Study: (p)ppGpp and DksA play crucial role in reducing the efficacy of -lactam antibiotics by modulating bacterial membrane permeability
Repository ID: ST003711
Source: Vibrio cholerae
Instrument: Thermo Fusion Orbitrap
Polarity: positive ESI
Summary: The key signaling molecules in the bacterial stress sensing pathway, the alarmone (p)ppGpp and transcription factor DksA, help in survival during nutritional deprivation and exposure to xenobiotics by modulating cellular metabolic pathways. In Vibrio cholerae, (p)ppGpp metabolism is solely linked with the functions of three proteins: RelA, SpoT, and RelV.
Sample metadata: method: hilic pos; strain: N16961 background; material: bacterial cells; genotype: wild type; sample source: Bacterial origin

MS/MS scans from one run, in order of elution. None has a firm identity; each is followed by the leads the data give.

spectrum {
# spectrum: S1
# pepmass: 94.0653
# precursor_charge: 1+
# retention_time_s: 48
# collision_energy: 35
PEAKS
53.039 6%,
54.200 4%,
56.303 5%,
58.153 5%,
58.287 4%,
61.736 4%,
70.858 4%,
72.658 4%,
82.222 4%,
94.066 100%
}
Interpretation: The ion is C6H8N+. This scan alone may not settle the call.

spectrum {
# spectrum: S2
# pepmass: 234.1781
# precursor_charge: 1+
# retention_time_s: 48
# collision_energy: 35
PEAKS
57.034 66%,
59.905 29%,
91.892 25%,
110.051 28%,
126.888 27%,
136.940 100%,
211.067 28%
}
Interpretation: Best ion formula, uncertain: C12H25O4+. What was isolated is the M+1 isotope of that ion. The spectrum may be mixed.

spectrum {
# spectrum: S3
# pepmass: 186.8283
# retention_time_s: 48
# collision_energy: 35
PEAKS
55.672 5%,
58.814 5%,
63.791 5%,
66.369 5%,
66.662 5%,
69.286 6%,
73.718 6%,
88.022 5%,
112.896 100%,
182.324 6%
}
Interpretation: Likely inorganic or metal-containing ion. This scan alone may not settle the call. Confidence 0.78.

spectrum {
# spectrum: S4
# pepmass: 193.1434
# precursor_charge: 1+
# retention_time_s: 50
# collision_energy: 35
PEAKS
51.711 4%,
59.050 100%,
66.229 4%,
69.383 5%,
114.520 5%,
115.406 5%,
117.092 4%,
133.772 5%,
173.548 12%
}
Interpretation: C9H21O4+; most likely C9H20O4 as [M+H]+. No structure assigned. Confidence 0.98.
Chance of each structure for C9H20O4 [M+H]+: 2-[2-(2-hydroxypropoxy)propoxy]propan-1-ol, CC(O)COC(C)COC(C)CO (11%); 3-[3-(3-hydroxypropoxy)propoxy]propan-1-ol, OCCCOCCCOCCCO (11%); 1-[2-(2-hydroxypropoxy)propoxy]propan-2-ol, CC(O)COCC(C)OCC(C)O (5%); not listed (73%)
Fragment ions: m/z 59.050 C3H7O+; m/z 117.092 C6H13O2+ loss of C3H8O2

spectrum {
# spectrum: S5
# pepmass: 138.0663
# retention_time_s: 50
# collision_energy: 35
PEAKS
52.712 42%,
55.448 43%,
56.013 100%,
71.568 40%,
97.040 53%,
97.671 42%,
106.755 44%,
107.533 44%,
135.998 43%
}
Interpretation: The ion is C6H8N3O+. Some main peaks are unassigned, so the spectrum may be mixed.

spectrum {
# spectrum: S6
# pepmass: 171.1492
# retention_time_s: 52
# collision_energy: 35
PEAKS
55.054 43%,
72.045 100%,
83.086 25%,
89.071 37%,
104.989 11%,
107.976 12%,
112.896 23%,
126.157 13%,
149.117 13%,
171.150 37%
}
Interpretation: Tentatively 3-Cyclohexyl-1,1-dimethylurea, CN(C)C(=O)NC1CCCCC1 (C9H18N2O, [M+H]+). Confidence 0.58.
Chance of each structure for C9H18N2O [M+H]+: 3-Cyclohexyl-1,1-dimethylurea, CN(C)C(=O)NC1CCCCC1 (58%); N,N,4,4,6-pentamethyl-5,6-dihydro-1,3-oxazin-2-amine, CC1CC(C)(C)N=C(N(C)C)O1 (5%); not listed (37%)
Fragment ions: m/z 55.054 C4H7+; m/z 72.045 C3H6NO+ loss of C6H13N; m/z 83.086 C6H11+ loss of C3H8N2O; m/z 89.071 C3H9N2O+ loss of C6H10; m/z 171.150 C9H19N2O+ precursor

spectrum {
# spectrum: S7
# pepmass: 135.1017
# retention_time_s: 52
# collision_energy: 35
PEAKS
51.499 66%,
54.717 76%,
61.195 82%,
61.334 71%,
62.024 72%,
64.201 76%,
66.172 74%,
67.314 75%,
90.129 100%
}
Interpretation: The ion is C6H15O3+. This scan alone may not settle the call. Some main peaks are unassigned, so the spectrum may be mixed.

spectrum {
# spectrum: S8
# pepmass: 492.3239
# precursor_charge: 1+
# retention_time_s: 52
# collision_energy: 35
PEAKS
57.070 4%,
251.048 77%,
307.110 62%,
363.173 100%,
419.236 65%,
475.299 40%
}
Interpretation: Tentatively bis(2,4-ditert-butylphenyl) hydrogen phosphate, CC(C)(C)c1ccc(OP(=O)(O)Oc2ccc(C(C)(C)C)cc2C(C)(C)C)c(C(C)(C)C)c1 (C28H43O4P, [M+NH4]+). Confidence 0.64.
Chance of each structure for C28H43O4P [M+NH4]+: bis(2,4-ditert-butylphenyl) hydrogen phosphate, CC(C)(C)c1ccc(OP(=O)(O)Oc2ccc(C(C)(C)C)cc2C(C)(C)C)c(C(C)(C)C)c1 (64%); bis(2,6-ditert-butylphenyl) hydrogen phosphate, CC(C)(C)c1cccc(C(C)(C)C)c1OP(=O)(O)Oc1c(C(C)(C)C)cccc1C(C)(C)C (4%); bis(3,5-ditert-butylphenyl) hydrogen phosphate, CC(C)(C)c1cc(OP(=O)(O)Oc2cc(C(C)(C)C)cc(C(C)(C)C)c2)cc(C(C)(C)C)c1 (3%); not listed (29%)
Fragment ions: m/z 57.070 C4H9+; m/z 251.048 C12H12O4P+; m/z 307.110 C16H20O4P+; m/z 363.173 C20H28O4P+; m/z 419.236 C24H36O4P+ loss of C4H11N; m/z 475.299 C28H44O4P+ loss of NH3

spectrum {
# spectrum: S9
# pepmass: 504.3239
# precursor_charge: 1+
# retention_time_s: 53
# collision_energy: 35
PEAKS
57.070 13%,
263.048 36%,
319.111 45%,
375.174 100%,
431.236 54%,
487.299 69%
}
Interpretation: Tentatively CC(C)(C)c1cc2c(c(C(C)(C)C)c1)OP(=O)(O)Oc1c(cc(C(C)(C)C)cc1C(C)(C)C)C2 (C29H43O4P, [M+NH4]+). Confidence 0.63.
Chance of each structure for C29H43O4P [M+NH4]+: CC(C)(C)c1cc2c(c(C(C)(C)C)c1)OP(=O)(O)Oc1c(cc(C(C)(C)C)cc1C(C)(C)C)C2 (63%); not listed (37%)
Fragment ions: m/z 57.070 C4H9+; m/z 263.048 C13H12O4P+; m/z 319.111 C17H20O4P+; m/z 375.174 C21H28O4P+; m/z 431.236 C25H36O4P+ loss of C4H11N; m/z 487.299 C29H44O4P+ loss of NH3

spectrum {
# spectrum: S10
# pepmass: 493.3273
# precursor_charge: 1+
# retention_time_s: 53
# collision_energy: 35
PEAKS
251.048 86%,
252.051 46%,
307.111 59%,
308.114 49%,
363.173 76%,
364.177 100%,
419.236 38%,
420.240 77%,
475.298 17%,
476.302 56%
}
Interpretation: The ion is C28H47NO4P+. What was isolated is the M+1 isotope of that ion.

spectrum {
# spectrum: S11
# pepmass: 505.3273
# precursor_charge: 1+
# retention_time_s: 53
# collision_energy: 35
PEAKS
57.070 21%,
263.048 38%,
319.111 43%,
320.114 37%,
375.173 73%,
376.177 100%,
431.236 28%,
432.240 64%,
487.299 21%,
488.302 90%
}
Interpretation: Best ion formula, uncertain: C29H47NO4P+. What was isolated is the M+1 isotope of that ion.

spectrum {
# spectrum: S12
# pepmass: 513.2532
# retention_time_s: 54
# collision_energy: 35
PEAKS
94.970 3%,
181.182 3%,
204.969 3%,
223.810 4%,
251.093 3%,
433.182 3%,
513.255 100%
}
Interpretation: The ion is C28H43KO4P+. This ion alone may not settle the call.

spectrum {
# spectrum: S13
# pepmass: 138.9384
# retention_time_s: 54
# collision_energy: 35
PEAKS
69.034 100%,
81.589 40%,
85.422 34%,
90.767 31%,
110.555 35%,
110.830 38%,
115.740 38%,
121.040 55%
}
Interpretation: Best ion formula, uncertain: C4HClNaS+. This scan alone may not settle the call. Some main peaks are unassigned, so the spectrum may be mixed. The spectrum may be mixed.

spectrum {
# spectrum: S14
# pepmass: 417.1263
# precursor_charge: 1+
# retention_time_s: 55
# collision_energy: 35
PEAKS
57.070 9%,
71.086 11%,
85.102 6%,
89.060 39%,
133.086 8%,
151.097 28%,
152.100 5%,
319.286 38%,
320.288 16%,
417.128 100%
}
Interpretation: Low-mass fragments fit 151.097 C6H15O4+, 133.086 C6H13O3+, 89.060 C4H9O2+, 85.102 C6H13+, 71.086 C5H11+, 57.070 C4H9+.

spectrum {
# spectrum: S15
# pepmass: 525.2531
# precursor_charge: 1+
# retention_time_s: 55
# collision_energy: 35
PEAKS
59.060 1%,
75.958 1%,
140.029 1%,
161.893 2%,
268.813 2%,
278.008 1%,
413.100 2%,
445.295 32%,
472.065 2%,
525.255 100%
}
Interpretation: The ion is C29H43KO4P+. This ion alone may not settle the call.

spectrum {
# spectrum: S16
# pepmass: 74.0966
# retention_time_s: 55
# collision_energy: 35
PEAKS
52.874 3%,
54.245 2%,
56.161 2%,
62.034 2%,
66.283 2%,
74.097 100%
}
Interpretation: Best ion formula, uncertain: C4H12N+. May be an in-source fragment.

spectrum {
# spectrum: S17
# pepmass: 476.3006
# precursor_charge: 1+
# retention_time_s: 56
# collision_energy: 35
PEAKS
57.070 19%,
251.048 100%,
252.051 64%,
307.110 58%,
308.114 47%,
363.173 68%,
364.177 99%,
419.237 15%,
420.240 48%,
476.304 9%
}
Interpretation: Tentatively bis(2,4-ditert-butylphenyl) hydrogen phosphate, CC(C)(C)c1ccc(OP(=O)(O)Oc2ccc(C(C)(C)C)cc2C(C)(C)C)c(C(C)(C)C)c1 (C28H43O4P, [M+H]+). What was isolated is the M+1 isotope of that ion. Confidence 0.54.

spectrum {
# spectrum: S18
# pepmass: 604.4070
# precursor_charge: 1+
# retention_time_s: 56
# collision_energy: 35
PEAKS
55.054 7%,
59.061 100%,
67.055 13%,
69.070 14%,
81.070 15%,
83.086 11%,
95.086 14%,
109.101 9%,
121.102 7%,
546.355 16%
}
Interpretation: Formula candidates: C32H54N5O6+ (85% of fragment height). Low-mass fragments fit 121.102 C9H13+, 109.101 C8H13+, 95.086 C7H11+, 83.086 C6H11+, 81.070 C6H9+, 69.070 C5H9+, 67.055 C5H7+, 59.061 C2H7N2+, 55.054 C4H7+.

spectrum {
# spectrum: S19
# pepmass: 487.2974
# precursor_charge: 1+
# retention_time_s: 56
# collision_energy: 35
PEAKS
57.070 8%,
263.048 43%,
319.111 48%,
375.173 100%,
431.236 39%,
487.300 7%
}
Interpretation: Tentatively CC(C)(C)c1cc2c(c(C(C)(C)C)c1)OP(=O)(O)Oc1c(cc(C(C)(C)C)cc1C(C)(C)C)C2 (C29H43O4P, [M+H]+). Confidence 0.54.
Chance of each structure for C29H43O4P [M+H]+: CC(C)(C)c1cc2c(c(C(C)(C)C)c1)OP(=O)(O)Oc1c(cc(C(C)(C)C)cc1C(C)(C)C)C2 (54%); CC(C)(C)c1ccc2c(C(C)(C)C)c1Cc1c(C(C)(C)C)ccc(c1C(C)(C)C)OP(=O)(O)O2 (4%); COP1(=O)Oc2c(cc(C(C)(C)C)cc2C(C)(C)C)-c2cc(C(C)(C)C)cc(C(C)(C)C)c2O1 (4%); CC(C)(C)c1cc2c(c(C(C)(C)C)c1)Cc1c(cc(C(C)(C)C)cc1C(C)(C)C)OP(=O)(O)O2 (4%); not listed (34%)
Fragment ions: m/z 57.070 C4H9+; m/z 263.048 C13H12O4P+; m/z 319.111 C17H20O4P+; m/z 375.173 C21H28O4P+; m/z 431.236 C25H36O4P+ loss of C4H8; m/z 487.300 C29H44O4P+ precursor

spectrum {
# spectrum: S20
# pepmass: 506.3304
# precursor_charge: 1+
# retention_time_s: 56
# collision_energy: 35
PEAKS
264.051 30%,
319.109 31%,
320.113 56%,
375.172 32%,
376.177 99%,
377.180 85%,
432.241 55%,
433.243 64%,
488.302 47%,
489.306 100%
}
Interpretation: Best ion formula, uncertain: C29H47NO4P+. What was isolated is the M+2 isotope of that ion.

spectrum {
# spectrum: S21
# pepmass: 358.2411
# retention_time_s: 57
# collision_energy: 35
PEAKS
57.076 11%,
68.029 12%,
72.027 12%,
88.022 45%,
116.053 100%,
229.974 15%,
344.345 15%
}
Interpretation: Formula candidates: C19H36NO3S+ (48% of fragment height). Top candidate: [M+H]+ of C19H35NO3S. Under C19H36NO3S+: fragments: 116.053 C5H10NS+, 88.022 C3H6NS+.

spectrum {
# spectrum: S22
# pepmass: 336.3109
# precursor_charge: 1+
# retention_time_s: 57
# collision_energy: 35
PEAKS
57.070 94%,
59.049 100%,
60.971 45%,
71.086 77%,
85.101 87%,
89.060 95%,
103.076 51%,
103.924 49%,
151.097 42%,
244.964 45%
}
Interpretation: Tentatively Triethylene Glycol Monododecyl Ether, CCCCCCCCCCCCOCCOCCOCCO or a related isomer (C18H38O4, [M+NH4]+). Confidence 0.54.
Chance of each structure for C18H38O4 [M+NH4]+: Triethylene Glycol Monododecyl Ether, CCCCCCCCCCCCOCCOCCOCCO (54%); not listed (46%)
Fragment ions: m/z 57.070 C4H9+; m/z 59.049 C3H7O+; m/z 71.086 C5H11+; m/z 85.101 C6H13+; m/z 103.076 C5H11O2+; m/z 151.097 C6H15O4+

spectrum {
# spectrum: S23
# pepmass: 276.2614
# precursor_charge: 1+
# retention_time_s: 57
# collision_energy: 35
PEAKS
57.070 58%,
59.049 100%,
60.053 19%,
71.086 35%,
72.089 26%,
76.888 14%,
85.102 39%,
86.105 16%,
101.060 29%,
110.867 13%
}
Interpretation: C16H35O3+; most likely C16H34O3 as [M+H]+. No structure assigned. What was isolated is the M+1 isotope of that ion. Confidence 0.90.

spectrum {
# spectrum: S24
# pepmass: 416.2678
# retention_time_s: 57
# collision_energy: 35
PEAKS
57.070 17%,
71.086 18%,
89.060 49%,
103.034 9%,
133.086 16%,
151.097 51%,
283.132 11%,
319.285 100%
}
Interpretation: Tentatively 2-[2-(2-dodecoxyethoxy)ethoxy]ethyl hydrogen sulfate, CCCCCCCCCCCCOCCOCCOCCOS(=O)(=O)O or a related isomer (C18H38O7S, [M+NH4]+). Confidence 0.67.
Chance of each structure for C18H38O7S [M+NH4]+: 2-[2-(2-dodecoxyethoxy)ethoxy]ethyl hydrogen sulfate, CCCCCCCCCCCCOCCOCCOCCOS(=O)(=O)O (67%); not listed (33%)
Fragment ions: m/z 57.070 C4H9+; m/z 71.086 C5H11+; m/z 89.060 C4H9O2+; m/z 133.086 C6H13O3+; m/z 151.097 C6H15O4+; m/z 319.285 C18H39O4+ loss of H3NO3S

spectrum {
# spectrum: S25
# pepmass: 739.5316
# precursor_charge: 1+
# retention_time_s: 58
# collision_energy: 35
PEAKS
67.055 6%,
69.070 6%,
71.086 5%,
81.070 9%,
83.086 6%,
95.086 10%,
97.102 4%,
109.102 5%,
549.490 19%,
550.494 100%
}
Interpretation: The ion is C38H77NO10P+. What was isolated is the M+1 isotope of that ion.

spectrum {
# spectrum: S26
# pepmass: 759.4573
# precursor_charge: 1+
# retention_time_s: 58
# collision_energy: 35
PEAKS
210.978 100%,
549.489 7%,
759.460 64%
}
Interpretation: Best ion formula, uncertain: C38H73KO10P+.
Fragment ions: m/z 210.978 C3H9KO6P+; m/z 549.489 C35H65O4+; m/z 759.460 C38H73KO10P+ precursor

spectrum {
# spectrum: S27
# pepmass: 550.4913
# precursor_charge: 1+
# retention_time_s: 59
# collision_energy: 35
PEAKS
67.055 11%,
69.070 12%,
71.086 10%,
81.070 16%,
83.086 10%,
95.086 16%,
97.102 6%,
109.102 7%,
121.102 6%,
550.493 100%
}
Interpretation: Best ion formula, uncertain: C35H65O4+.

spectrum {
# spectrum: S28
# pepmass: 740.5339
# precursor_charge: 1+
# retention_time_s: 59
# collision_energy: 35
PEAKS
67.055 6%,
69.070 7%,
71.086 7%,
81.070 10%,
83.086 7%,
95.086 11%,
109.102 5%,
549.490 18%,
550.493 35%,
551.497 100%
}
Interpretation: Low-mass fragments fit 109.102 C8H13+, 95.086 C7H11+, 83.086 C6H11+, 81.070 C6H9+, 71.086 C5H11+, 69.070 C5H9+, 67.055 C5H7+.

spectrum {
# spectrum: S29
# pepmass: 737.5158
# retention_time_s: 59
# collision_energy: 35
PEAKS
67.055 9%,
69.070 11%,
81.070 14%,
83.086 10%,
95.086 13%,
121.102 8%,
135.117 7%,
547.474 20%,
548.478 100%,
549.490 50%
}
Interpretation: The ion is C38H75NO10P+. What was isolated is the M+1 isotope of that ion. Confidence 0.97.

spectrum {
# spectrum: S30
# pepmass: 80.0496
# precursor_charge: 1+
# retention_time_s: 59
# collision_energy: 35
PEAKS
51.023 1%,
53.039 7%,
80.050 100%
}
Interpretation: The ion is C5H6N+. Confidence 0.99.
Fragment ions: m/z 51.023 C4H3+ loss of CH3N; m/z 53.039 C4H5+ loss of HCN; m/z 80.050 C5H6N+ precursor

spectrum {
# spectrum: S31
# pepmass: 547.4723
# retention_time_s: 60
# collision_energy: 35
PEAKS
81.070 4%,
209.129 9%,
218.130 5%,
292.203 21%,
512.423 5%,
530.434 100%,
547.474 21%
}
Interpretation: The ion is C35H63O4+. This scan alone may not settle the call. The spectrum may be mixed.

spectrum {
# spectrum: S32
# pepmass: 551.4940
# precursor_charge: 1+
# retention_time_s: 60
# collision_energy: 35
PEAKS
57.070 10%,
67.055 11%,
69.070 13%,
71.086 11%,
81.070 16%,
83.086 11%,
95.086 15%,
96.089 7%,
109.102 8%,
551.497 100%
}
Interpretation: Best ion formula, uncertain: C35H65O4+. What was isolated is the M+2 isotope of that ion. Confidence 0.50.

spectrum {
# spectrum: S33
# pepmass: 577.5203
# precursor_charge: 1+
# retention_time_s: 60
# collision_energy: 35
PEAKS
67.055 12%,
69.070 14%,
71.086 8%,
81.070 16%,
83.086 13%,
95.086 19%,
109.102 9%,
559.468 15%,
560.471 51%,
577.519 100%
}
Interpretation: Best ion formula, uncertain: C37H69O4+. Confidence 0.79.
Fragment ions: m/z 67.055 C5H7+; m/z 69.070 C5H9+; m/z 71.086 C5H11+; m/z 81.070 C6H9+; m/z 83.086 C6H11+; m/z 95.086 C7H11+; m/z 109.102 C8H13+; m/z 577.519 C37H69O4+ precursor

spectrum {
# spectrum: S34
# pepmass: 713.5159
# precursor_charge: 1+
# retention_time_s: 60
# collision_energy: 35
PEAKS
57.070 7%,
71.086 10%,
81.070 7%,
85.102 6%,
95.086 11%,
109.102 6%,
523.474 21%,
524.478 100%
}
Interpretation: Low-mass fragments fit 109.102 C8H13+, 95.086 C7H11+, 85.102 C6H13+, 81.070 C6H9+, 71.086 C5H11+, 57.070 C4H9+.
